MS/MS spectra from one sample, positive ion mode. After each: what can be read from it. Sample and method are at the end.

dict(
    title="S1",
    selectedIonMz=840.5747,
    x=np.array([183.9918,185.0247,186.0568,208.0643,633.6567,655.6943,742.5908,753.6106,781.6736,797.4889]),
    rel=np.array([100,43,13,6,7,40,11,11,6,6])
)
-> Tentative composition C46H83NO10P+. A better scan would help confirm this. Confidence 0.67. Observed at 56.7 min.
Peak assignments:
183.9918: C7H5O4P+•

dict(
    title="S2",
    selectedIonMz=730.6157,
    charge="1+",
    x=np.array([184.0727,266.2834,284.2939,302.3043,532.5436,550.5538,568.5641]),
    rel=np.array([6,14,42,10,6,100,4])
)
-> Probably HexCer 36:0;O2, C42H83NO8, as [M+H]+. Confidence 0.79. Observed at 56.7 min.
Peak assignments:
568.5641: C36H74NO3+ loss of C6H10O5
550.5538: C36H72NO2+ loss of C6H12O6
532.5436: C36H70NO+ loss of C6H14O7
302.3043: C18H40NO2+
284.2939: C18H38NO+
266.2834: C18H36N+

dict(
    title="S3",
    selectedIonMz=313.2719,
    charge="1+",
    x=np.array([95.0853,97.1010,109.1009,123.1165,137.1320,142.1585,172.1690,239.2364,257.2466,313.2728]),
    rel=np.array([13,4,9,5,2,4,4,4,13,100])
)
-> Probably MG 16:0, C19H38O4, as [M+H-H2O]+. Confidence 0.73. Observed at 56.7 min.
Peak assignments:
313.2728: C19H37O3+ (precursor)
257.2466: C16H33O2+ loss of C3H4O
239.2364: C16H31O+ loss of C3H6O2
137.1320: C10H17+ loss of C9H20O3
123.1165: C9H15+ loss of C10H22O3
109.1009: C8H13+
97.1010: C7H13+
95.0853: C7H11+

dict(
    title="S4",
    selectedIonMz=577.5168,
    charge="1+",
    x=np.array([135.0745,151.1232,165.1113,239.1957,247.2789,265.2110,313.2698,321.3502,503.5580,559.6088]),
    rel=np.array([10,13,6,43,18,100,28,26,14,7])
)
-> Tentative composition C37H69O4+. Observed at 56.8 min.

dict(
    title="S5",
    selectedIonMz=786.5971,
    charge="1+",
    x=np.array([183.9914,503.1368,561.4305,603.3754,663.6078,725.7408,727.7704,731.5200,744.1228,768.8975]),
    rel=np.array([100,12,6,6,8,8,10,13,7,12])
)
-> Tentative composition C44H85NO8P+. Likely class: Glycerophospholipids. Confidence 0.57. Observed at 56.9 min.
Peak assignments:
183.9914: C7H5O4P+•

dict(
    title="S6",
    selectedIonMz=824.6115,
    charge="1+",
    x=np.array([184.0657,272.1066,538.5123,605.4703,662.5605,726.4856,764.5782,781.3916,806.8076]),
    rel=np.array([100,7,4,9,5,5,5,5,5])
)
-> Tentative composition C47H87NO8P+. A better scan would help confirm this. Observed at 56.9 min.

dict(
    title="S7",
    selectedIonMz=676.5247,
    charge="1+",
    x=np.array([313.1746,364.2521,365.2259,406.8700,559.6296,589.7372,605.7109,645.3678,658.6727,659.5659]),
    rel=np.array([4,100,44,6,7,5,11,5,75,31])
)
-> Tentative composition C37H75NO7P+. Observed at 56.9 min.

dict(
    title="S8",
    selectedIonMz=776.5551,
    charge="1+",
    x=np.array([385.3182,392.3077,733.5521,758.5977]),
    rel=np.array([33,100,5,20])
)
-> Tentatively the lipid PE 40:5 (C45H80NO8P, [M+H-H2O]+). A better scan would help confirm this. Confidence 0.67. Observed at 57.0 min.
Peak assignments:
733.5521: C44H78O6P+ loss of HNCO

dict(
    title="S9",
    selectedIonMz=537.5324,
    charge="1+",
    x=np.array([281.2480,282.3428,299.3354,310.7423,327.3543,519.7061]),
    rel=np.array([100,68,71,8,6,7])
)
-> Ion formula C34H69N2O2+; adduct and structure open. A better scan would help confirm this. Observed at 57.1 min.

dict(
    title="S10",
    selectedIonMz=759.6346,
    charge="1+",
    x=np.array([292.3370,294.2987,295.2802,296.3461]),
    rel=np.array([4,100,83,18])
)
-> Ion formula C43H88N2O6P+; adduct and structure open. A better scan would help confirm this. Observed at 57.1 min.

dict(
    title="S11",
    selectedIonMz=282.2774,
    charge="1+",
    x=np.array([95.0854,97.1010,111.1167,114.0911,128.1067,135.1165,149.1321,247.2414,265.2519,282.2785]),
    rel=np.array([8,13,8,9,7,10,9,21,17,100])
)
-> Tentatively the lipid FA 18:1 amide (C18H35NO, [M+H]+). Confidence 0.53. Observed at 57.3 min.
Peak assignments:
282.2785: C18H36NO+ (precursor)
265.2519: C18H33O+ loss of NH3
247.2414: C18H31+ loss of H2O + NH3
149.1321: C11H17+ loss of C7H19NO
135.1165: C10H15+ loss of C8H21NO
128.1067: C7H14NO+ loss of C11H22
114.0911: C6H12NO+ loss of C12H24
111.1167: C8H15+ loss of C10H21NO
97.1010: C7H13+ loss of C11H23NO
95.0854: C7H11+ loss of C11H25NO

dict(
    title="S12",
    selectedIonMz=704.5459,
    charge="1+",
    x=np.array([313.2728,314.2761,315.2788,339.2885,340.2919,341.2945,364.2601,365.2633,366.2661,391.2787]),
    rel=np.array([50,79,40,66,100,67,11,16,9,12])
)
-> Formula: undetermined. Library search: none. Observed at 57.3 min.

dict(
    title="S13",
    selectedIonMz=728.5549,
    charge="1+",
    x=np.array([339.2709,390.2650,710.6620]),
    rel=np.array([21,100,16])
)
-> Tentative composition C41H79NO7P+. A better scan would help confirm this. Observed at 57.5 min.

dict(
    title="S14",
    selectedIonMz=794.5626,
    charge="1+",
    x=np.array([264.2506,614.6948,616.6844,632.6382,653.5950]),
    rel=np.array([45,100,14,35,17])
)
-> Tentative composition C45H81NO8P+. A better scan would help confirm this. Some main peaks are unassigned, so the spectrum may be mixed. Observed at 57.6 min.

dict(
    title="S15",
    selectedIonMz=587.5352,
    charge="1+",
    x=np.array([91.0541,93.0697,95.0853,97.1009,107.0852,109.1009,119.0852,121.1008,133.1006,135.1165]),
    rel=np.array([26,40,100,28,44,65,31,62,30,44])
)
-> Tentative composition C39H71O3+. Confidence 0.71. Observed at 57.7 min.
Peak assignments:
135.1165: C10H15+
133.1006: C10H13+
121.1008: C9H13+
119.0852: C9H11+
109.1009: C8H13+
107.0852: C8H11+
97.1009: C7H13+
95.0853: C7H11+
93.0697: C7H9+
91.0541: C7H7+

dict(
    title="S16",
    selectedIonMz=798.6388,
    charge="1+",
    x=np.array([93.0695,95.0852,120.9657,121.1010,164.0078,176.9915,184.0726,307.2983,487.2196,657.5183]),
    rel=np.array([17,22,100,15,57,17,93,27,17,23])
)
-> Fragments with one fitting formula: 121.1010 C9H13+, 95.0852 C7H11+, 93.0695 C7H9+. Formula: undetermined. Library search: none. Observed at 57.7 min.

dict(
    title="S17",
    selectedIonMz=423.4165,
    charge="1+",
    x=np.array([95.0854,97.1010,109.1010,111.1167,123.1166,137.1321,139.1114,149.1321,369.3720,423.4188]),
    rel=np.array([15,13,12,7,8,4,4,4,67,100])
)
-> Formula candidates: C28H55O2+, score 0.55. If C28H55O2+: main product ions: 369.3720 C24H49O2+, 149.1321 C11H17+, 139.1114 C9H15O+, 137.1321 C10H17+, 123.1166 C9H15+, 111.1167 C8H15+, 109.1010 C8H13+, 97.1010 C7H13+, 95.0854 C7H11+. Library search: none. Observed at 57.7 min.

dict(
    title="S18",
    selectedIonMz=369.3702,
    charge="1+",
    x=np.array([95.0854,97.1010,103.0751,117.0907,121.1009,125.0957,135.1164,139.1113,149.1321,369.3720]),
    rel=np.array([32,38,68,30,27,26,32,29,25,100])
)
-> Tentative composition C24H49O2+. Likely class: Fatty Acyls. Confidence 0.89. Observed at 57.7 min.
Peak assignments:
369.3720: C24H49O2+ (precursor)
149.1321: C11H17+
139.1113: C9H15O+
135.1164: C10H15+
125.0957: C8H13O+
121.1009: C9H13+
117.0907: C6H13O2+
103.0751: C5H11O2+
97.1010: C7H13+
95.0854: C7H11+

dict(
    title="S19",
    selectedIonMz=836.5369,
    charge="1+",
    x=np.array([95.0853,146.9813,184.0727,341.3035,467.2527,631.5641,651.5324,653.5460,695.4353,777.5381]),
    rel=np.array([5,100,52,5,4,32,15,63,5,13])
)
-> Tentative composition C46H79NO10P+. Confidence 0.56. Observed at 57.7 min.
Peak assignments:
653.5460: C43H73O4+ loss of C3H6NO6P
631.5641: C41H75O4+
467.2527: C25H40O6P+
341.3035: C21H41O3+
184.0727: C5H15NO4P+
95.0853: C7H11+

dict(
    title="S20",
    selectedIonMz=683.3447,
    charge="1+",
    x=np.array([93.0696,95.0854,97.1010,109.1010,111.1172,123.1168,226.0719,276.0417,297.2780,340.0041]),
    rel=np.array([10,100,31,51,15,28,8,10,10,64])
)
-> Fragments with one fitting formula: 123.1168 C9H15+, 111.1172 C8H15+, 109.1010 C8H13+, 97.1010 C7H13+, 95.0854 C7H11+, 93.0696 C7H9+. Formula: undetermined. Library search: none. Observed at 57.8 min.

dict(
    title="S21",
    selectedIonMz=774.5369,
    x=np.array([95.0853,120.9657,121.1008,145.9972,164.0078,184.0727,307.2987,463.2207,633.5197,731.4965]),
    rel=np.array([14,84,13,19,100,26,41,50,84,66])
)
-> Tentative composition C43H78NNaO7P+. A better scan would help confirm this. Confidence 0.71. Observed at 57.8 min.
Peak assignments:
731.4965: C41H73NaO7P+ loss of C2H5N
633.5197: C41H70NaO3+ loss of C2H8NO4P
463.2207: C23H37NaO6P+
307.2987: C21H39O+
164.0078: C2H8NNaO4P+
145.9972: C2H6NNaO3P+
121.1008: C9H13+
95.0853: C7H11+

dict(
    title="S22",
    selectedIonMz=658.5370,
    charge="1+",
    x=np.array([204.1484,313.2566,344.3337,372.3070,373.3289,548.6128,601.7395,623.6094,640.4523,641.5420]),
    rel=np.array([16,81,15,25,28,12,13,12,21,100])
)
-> Ion formula C41H72NO5+; adduct and structure open. A better scan would help confirm this. Observed at 57.9 min.

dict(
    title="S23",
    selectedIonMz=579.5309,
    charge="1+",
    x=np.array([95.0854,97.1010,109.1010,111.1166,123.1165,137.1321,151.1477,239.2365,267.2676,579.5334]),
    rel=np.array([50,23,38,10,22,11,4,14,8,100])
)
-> Tentative composition C37H71O4+. Observed at 58.0 min.
Peak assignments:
579.5334: C37H71O4+ (precursor)
267.2676: C18H35O+
239.2365: C16H31O+
151.1477: C11H19+
137.1321: C10H17+
123.1165: C9H15+
111.1166: C8H15+
109.1010: C8H13+
97.1010: C7H13+
95.0854: C7H11+

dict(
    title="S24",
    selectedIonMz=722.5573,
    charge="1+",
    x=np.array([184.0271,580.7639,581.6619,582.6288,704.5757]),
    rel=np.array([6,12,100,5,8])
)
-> Tentative composition C39H79NO8P+. What was isolated is the M+2 isotope of that ion. Observed at 58.0 min.

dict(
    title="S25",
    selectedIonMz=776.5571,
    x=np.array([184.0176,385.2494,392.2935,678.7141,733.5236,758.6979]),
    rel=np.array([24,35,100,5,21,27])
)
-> Tentative composition C45H79NO7P+. A better scan would help confirm this. Confidence 0.70. Observed at 58.1 min.
Peak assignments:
392.2935: C27H38NO+
385.2494: C21H38O4P+

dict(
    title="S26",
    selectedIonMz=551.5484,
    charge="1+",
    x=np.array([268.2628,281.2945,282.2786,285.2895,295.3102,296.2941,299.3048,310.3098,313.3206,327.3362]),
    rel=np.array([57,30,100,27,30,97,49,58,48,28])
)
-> Tentatively N-[2-(hexadecanoylamino)ethyl]heptadecanamide, CCCCCCCCCCCCCCCCC(=O)NCCNC(=O)CCCCCCCCCCCCCCC or a related isomer (C35H70N2O2, [M+H]+). Likely class: Fatty Acyls. Confidence 0.57. Observed at 58.1 min.
Possible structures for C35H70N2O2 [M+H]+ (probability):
N-[2-(hexadecanoylamino)ethyl]heptadecanamide, CCCCCCCCCCCCCCCCC(=O)NCCNC(=O)CCCCCCCCCCCCCCC (0.57)
N-[3-(hexadecanoylamino)propyl]hexadecanamide, CCCCCCCCCCCCCCCC(=O)NCCCNC(=O)CCCCCCCCCCCCCCC (0.08)
not listed (0.35)
Peak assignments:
327.3362: C20H43N2O+
313.3206: C19H41N2O+
310.3098: C20H40NO+
299.3048: C18H39N2O+
296.2941: C19H38NO+
295.3102: C19H39N2+
285.2895: C17H37N2O+
282.2786: C18H36NO+
281.2945: C18H37N2+
268.2628: C17H34NO+

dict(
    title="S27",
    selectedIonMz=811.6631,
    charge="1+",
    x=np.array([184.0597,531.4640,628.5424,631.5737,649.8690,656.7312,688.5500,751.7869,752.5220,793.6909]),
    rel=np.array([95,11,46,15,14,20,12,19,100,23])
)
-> Tentative composition C47H92N2O6P+. A better scan would help confirm this. Observed at 58.1 min.

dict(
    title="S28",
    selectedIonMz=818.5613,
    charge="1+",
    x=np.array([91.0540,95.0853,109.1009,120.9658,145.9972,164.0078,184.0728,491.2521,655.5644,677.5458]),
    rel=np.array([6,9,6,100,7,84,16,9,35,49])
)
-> Ion formula C45H82NNaO8P+; adduct and structure open. Likely class: Glycerophospholipids. Confidence 0.97. Observed at 58.1 min.
Peak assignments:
677.5458: C43H74NaO4+ loss of C2H8NO4P
491.2521: C25H41NaO6P+
164.0078: C2H8NNaO4P+
145.9972: C2H6NNaO3P+
109.1009: C8H13+
95.0853: C7H11+
91.0540: C7H7+

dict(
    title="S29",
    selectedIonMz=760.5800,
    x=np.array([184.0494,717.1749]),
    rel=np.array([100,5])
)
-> Tentative composition C42H83NO8P+. Confidence 0.55. Observed at 58.2 min.

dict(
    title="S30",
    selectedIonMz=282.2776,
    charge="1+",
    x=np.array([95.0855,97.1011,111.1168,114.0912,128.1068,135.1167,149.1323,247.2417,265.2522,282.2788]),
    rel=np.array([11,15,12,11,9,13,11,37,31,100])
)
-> Tentatively the lipid FA 18:1 amide (C18H35NO, [M+H]+). Confidence 0.50. Observed at 58.3 min.
Peak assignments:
282.2788: C18H36NO+ (precursor)
265.2522: C18H33O+ loss of NH3
247.2417: C18H31+ loss of H2O + NH3
149.1323: C11H17+ loss of C7H19NO
135.1167: C10H15+ loss of C8H21NO
128.1068: C7H14NO+ loss of C11H22
114.0912: C6H12NO+ loss of C12H24
111.1168: C8H15+ loss of C10H21NO
97.1011: C7H13+ loss of C11H23NO
95.0855: C7H11+ loss of C11H25NO

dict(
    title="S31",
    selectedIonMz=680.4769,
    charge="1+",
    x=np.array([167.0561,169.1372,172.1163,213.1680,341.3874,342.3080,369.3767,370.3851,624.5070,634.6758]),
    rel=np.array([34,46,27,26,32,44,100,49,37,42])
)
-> Tentative composition C42H67NO4P+. This ion alone may not settle the call. Observed at 58.3 min.

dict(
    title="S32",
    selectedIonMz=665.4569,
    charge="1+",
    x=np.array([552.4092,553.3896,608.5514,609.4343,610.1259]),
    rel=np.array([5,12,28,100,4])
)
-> Tentative composition C42H64O4P+. What was isolated is the M+2 isotope of that ion. Observed at 58.4 min.

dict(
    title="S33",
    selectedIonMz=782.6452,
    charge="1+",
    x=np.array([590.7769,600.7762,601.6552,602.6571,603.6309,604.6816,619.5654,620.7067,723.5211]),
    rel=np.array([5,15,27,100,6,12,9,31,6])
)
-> Probably HexCer 40:2;O2, C46H87NO8, as [M+H]+. A better scan would help confirm this. Confidence 0.83. Observed at 58.4 min.
Peak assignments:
619.5654: C40H75O4+ loss of C6H13NO4
602.6571: C42H84N+ loss of C4H4O8

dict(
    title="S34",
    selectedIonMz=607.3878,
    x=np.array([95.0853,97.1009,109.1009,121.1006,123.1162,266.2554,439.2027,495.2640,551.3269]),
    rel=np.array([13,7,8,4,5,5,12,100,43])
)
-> Ion C38H56O4P+, likely [M+H]+ of C38H55O4P; structure open. Confidence 0.81. Observed at 58.4 min.
Possible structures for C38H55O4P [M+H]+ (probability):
CC(C)(C)c1ccc(OP(=O)(Oc2ccc(C(C)(C)C)cc2C(C)(C)C)Oc2ccc(C(C)(C)C)cc2C(C)(C)C)cc1 (in silico) (0.15)
(2-tert-butylphenyl) bis(2,4-ditert-butylphenyl) phosphate, CC(C)(C)c1ccc(OP(=O)(Oc2ccccc2C(C)(C)C)Oc2ccc(C(C)(C)C)cc2C(C)(C)C)c(C(C)(C)C)c1 (0.06)
not listed (0.79)
Peak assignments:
551.3269: C34H48O4P+ loss of C4H8
495.2640: C30H40O4P+ loss of C8H16
439.2027: C26H32O4P+ loss of C12H24
123.1162: C9H15+
121.1006: C9H13+
109.1009: C8H13+
97.1009: C7H13+
95.0853: C7H11+

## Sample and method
Sample origin: Mus musculus
Acquired on: LTQ Orbitrap Velos
Study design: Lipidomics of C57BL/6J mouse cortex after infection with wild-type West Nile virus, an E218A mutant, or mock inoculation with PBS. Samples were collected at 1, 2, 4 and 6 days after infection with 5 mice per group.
Strain: C57BL/6J
Treatment: West Nile virus E218A mutant
Time: 6 days
Extract: MPLEx chloroform/methanol, lipid phase
Method: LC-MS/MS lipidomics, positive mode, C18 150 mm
Material: brain cortex
Data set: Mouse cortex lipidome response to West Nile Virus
